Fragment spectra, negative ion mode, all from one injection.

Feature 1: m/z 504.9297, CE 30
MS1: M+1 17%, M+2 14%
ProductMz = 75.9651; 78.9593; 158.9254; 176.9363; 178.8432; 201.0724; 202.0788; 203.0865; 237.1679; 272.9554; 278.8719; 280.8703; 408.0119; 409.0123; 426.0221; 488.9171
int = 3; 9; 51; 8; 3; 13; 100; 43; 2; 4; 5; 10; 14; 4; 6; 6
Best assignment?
Reads as inorganic or metal-containing ion. This scan alone may not settle the call. Estimated probability 0.78. Eluted at 386 s.

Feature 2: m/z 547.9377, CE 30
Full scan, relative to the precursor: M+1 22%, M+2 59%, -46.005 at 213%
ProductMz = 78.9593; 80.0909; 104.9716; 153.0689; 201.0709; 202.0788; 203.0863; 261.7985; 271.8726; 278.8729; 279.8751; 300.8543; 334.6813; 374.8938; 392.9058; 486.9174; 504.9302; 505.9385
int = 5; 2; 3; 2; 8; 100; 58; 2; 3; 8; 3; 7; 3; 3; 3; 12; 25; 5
assignment = O3P-; -; -; -; -; -; -; -; -; -; -; -; -; -; -; -; C16H10O13PS2-; -
Annotation?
Best ion formula, uncertain: C17H11NO14PS2-. This scan alone may not settle the call. Estimated probability 0.72. Eluted at 378 s.

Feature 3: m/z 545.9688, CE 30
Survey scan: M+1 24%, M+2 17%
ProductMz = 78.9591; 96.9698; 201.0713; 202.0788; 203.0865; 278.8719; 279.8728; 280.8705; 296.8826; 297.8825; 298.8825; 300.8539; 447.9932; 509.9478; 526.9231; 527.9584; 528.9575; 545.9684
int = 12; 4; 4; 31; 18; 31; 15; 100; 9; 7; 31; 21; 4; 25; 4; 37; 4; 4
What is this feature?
Reads as inorganic or metal-containing ion. Estimated probability 0.65. Eluted at 375 s.

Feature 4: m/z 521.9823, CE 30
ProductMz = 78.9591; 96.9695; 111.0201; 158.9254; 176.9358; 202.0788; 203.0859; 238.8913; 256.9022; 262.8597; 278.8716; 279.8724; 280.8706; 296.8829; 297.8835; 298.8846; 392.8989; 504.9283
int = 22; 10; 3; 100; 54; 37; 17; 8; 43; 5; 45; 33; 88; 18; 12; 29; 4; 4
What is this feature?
C10H15N5O14P3-; most likely C10H16N5O14P3 as [M-H]-. No structure assigned. Some main peaks are unassigned, so the spectrum may be mixed. The spectrum may be mixed. Eluted at 380 s.

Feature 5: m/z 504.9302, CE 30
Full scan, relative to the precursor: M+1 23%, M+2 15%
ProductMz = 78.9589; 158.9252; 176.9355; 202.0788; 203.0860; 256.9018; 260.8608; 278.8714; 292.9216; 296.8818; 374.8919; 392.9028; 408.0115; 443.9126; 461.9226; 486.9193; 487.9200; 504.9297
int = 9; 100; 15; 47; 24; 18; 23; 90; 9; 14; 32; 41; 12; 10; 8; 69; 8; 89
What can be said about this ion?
Reads as inorganic or metal-containing ion. Estimated probability 0.80. Eluted at 377 s.

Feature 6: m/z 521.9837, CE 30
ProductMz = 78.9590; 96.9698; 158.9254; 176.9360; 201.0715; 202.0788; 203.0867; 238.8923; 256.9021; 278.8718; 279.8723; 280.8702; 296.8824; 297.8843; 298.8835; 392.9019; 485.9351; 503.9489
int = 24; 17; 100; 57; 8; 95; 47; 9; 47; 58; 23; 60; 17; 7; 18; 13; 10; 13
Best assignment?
Composition C10H15N5O14P3-; not identified further. This scan alone may not settle the call. Some main peaks are unassigned, so the spectrum may be mixed. The spectrum may be mixed. Eluted at 386 s.

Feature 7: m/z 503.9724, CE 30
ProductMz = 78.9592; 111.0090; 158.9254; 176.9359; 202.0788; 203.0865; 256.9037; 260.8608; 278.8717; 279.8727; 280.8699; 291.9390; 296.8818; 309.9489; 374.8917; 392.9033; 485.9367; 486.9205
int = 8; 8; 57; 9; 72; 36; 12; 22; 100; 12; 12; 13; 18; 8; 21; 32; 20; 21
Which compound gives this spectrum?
Best ion formula, uncertain: C10H13N5O13P3-. The spectrum may be mixed. Eluted at 384 s.

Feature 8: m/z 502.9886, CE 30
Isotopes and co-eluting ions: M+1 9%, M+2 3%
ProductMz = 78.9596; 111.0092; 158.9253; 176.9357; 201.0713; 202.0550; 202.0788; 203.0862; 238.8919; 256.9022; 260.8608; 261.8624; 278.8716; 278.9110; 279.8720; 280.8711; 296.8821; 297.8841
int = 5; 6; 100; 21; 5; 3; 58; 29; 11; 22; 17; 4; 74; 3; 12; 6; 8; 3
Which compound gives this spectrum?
Reads as inorganic or metal-containing ion. Estimated probability 0.80. Eluted at 379 s.

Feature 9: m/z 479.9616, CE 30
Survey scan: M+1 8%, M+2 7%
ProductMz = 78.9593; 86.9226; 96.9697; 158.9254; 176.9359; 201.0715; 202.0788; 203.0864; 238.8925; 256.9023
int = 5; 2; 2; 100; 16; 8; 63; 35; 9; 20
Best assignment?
C9H13N3O14P3-; most likely C9H14N3O14P3 as [M-H]-. No structure assigned. Some main peaks are unassigned, so the spectrum may be mixed. Eluted at 384 s.

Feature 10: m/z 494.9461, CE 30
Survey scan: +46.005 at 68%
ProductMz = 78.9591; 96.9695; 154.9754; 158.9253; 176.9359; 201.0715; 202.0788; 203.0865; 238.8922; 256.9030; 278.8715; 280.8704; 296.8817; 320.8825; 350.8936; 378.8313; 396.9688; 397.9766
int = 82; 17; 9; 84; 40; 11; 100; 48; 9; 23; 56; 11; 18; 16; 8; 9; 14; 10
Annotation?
Reads as inorganic or metal-containing ion. Estimated probability 0.80. Eluted at 385 s.

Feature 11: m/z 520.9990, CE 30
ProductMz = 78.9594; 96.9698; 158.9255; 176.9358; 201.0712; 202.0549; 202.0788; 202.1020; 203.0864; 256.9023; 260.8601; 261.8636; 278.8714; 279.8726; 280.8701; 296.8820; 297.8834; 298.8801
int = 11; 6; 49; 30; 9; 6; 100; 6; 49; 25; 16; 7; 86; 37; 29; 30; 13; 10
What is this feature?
Best ion formula, uncertain: C10H16N6O13P3-. Some main peaks are unassigned, so the spectrum may be mixed. The spectrum may be mixed. Eluted at 381 s.

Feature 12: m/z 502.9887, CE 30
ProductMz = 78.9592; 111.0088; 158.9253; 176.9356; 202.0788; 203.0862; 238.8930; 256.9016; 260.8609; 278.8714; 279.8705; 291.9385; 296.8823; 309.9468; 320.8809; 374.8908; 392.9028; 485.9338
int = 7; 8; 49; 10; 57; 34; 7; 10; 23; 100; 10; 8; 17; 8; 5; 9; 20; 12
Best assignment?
Reads as inorganic or metal-containing ion. Estimated probability 0.80. The spectrum may be mixed. Eluted at 384 s.

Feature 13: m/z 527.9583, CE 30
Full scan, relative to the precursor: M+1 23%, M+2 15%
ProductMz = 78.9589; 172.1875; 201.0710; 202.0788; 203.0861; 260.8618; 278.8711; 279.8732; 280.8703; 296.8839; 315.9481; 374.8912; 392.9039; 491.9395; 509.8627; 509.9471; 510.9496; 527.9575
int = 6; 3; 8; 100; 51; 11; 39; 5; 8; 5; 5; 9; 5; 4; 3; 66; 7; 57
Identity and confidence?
Reads as inorganic or metal-containing ion. Estimated probability 0.80. Eluted at 386 s.

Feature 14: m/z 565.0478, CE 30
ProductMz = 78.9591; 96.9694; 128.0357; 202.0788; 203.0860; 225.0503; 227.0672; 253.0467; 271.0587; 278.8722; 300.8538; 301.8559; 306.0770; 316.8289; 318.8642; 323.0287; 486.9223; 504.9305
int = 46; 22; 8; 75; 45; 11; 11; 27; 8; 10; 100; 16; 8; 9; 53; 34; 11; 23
assignment = O3P-; H2O4P-; C5H6NO3-; -; -; -; C9H11N2O5-; C10H9N2O6-; C8H16O8P-; -; -; -; -; -; -; C9H12N2O9P-; -; -
What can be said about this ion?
C15H23N2O17P2-; most likely C15H24N2O17P2 as [M-H]-. No structure assigned. Estimated probability 0.99. The spectrum may be mixed. Eluted at 378 s.
Chance of each structure for C15H24N2O17P2 [M-H]-: Uridine diphosphate glucose, O=c1nc(O)ccn1C1OC(COP(=O)(O)OP(=O)(O)OC2OC(CO)C(O)C(O)C2O)C(O)C1O (0.22); O=CC(O)C(O)C(O)C(CO)OP(=O)(OCC1OC(n2ccc(=O)[nH]c2=O)C(O)C1O)OP(=O)(O)O (0.10); O=c1ccn(C2OC(COP(=O)(O)OP(=O)(O)OC3OC(C(O)CO)C(O)C3O)C(O)C2O)c(=O)[nH]1 (0.10); O=c1ccn(C2OC(COP(=O)(O)OP(=O)(O)OCC3(O)OC(CO)C(O)C3O)C(O)C2O)c(=O)[nH]1 (0.03); O=c1ccn(C2OC(COP(=O)(OC3OC(CO)C(O)C(O)C3O)OP(=O)(O)O)C(O)C2O)c(=O)[nH]1 (0.03); other (0.52)

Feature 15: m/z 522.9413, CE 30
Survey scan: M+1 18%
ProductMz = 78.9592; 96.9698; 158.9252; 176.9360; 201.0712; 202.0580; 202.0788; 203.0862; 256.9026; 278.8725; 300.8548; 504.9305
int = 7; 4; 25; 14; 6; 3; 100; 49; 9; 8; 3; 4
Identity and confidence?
Reads as inorganic or metal-containing ion. Estimated probability 0.80. Eluted at 378 s.

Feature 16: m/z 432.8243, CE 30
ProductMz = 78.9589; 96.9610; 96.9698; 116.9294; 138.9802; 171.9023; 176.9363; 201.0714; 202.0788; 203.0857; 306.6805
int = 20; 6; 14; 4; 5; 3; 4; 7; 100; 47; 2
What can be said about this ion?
Reads as inorganic or metal-containing ion. Estimated probability 0.80. The spectrum may be mixed. Eluted at 379 s.

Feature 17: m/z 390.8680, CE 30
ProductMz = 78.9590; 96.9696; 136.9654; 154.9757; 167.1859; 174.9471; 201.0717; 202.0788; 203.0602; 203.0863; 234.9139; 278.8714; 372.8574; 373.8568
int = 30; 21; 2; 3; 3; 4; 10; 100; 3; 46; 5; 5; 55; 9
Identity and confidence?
Reads as inorganic or metal-containing ion. Estimated probability 0.80. Eluted at 378 s.

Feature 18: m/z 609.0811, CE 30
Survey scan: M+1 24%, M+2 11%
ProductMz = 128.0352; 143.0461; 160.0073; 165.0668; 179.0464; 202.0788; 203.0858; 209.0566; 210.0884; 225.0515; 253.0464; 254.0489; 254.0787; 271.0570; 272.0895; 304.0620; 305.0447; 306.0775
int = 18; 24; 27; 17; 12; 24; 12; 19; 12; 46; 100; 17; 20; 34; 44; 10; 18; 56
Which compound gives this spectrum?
No confident formula. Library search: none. Eluted at 376 s.

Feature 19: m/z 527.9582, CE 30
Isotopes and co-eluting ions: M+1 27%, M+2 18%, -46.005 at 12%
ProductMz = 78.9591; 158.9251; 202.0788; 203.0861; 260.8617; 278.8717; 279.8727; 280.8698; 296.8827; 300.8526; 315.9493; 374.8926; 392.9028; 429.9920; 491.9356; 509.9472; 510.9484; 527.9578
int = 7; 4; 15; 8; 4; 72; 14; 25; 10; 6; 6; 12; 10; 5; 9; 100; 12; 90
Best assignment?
Reads as inorganic or metal-containing ion. Estimated probability 0.80. Eluted at 380 s.

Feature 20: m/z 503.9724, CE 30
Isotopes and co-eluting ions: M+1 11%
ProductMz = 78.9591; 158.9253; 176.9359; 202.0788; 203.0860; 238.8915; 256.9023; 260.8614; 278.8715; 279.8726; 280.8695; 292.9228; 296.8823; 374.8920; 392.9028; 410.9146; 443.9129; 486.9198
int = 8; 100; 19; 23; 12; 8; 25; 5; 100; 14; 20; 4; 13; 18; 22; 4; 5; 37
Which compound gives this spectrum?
Best ion formula, uncertain: C10H13N5O13P3-. Some main peaks are unassigned, so the spectrum may be mixed. Eluted at 379 s.

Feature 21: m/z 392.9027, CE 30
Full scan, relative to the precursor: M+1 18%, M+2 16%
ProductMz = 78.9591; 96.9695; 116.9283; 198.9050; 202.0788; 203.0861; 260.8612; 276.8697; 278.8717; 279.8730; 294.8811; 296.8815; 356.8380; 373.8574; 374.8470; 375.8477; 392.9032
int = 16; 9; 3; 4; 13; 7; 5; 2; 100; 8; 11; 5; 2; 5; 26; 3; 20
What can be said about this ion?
Reads as inorganic or metal-containing ion. Estimated probability 0.80. Eluted at 382 s.

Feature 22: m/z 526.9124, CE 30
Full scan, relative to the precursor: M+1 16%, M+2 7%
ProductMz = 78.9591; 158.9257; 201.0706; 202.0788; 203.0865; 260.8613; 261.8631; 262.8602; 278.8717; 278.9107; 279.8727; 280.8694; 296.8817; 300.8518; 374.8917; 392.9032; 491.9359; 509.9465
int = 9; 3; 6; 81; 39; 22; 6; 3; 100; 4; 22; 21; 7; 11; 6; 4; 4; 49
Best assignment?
Reads as inorganic or metal-containing ion. Estimated probability 0.80. Eluted at 379 s.

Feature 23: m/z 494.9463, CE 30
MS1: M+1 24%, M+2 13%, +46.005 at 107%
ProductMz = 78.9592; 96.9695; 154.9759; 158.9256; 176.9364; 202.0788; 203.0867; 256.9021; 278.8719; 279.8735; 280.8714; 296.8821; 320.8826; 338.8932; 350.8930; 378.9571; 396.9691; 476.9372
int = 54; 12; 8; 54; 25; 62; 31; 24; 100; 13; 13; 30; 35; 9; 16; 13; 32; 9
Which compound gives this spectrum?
Reads as inorganic or metal-containing ion. Estimated probability 0.80. Eluted at 379 s.

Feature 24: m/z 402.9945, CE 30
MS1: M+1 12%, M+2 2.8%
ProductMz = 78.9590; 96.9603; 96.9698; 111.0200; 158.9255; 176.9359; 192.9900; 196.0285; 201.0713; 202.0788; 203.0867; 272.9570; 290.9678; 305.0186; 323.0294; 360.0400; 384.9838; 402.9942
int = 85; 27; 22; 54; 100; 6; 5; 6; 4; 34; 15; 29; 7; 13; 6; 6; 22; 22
assignment = O3P-; -; H2O4P-; C4H3N2O2-; -; -; C5H6O6P-; -; -; -; -; C5H7O9P2-; C5H9O10P2-; C9H10N2O8P-; C9H12N2O9P-; -; C9H11N2O11P2-; precursor
Identity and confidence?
Composition C9H13N2O12P2-; not identified further. Estimated probability 1.00. Eluted at 377 s.

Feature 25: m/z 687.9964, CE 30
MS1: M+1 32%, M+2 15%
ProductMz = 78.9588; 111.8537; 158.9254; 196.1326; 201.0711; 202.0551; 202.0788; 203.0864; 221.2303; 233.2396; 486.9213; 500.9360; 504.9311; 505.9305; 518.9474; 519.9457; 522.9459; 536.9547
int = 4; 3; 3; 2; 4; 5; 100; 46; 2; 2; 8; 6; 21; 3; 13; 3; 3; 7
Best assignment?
No confident formula. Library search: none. Eluted at 377 s.

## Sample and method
Instrument: Thermo Orbitrap Exploris 120
Preparation in this study: Cells scraped in cold 80% methanol, sonicated, dried under nitrogen, reconstituted; HILIC (BEH Amide) negative-mode Orbitrap Exploris 120, m/z 70-1050, MS2 HCD; pooled QC injected every 10 runs.
Run type: pooled QC
Sample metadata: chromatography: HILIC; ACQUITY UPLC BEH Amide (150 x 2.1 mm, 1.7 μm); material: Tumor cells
Project: Comparative Untargeted Metabolomics of TIGAR-Knockout and Control HT29 CL.16E Cells
Accession: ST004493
